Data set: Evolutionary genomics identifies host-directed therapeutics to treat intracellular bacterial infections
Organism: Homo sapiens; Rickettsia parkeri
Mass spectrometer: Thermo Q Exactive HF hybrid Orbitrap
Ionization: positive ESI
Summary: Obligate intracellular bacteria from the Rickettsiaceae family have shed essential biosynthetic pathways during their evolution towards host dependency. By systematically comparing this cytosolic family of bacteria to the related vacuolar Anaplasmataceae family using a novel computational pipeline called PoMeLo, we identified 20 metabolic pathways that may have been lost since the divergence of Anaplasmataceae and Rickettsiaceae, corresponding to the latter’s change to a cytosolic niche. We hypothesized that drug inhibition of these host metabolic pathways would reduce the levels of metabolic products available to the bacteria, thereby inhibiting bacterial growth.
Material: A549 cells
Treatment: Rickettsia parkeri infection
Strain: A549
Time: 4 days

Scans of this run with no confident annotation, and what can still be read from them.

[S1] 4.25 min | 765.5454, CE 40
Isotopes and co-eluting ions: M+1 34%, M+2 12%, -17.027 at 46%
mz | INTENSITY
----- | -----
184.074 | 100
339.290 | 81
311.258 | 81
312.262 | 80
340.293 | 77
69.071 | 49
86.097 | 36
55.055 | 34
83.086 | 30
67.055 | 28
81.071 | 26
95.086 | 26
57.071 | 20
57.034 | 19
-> Tentative composition C40H79NO10P+. Likely class: Glycerophospholipids. What was isolated is the M+1 isotope of that ion.

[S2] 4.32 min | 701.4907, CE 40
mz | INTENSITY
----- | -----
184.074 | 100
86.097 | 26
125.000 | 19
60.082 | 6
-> Ion formula C36H72NNaO8P+; adduct and structure open. Likely class: Glycerophospholipids. What was isolated is the M+1 isotope of that ion. The spectrum may be mixed.

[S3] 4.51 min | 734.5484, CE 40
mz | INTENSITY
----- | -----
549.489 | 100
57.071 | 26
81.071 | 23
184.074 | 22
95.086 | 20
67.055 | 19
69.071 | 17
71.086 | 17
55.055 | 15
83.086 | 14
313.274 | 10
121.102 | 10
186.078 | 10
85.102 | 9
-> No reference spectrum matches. Formula: undetermined. Low-mass fragments fit 95.086 C7H11+, 81.071 C6H9+, 67.055 C5H7+. The spectrum may be mixed.
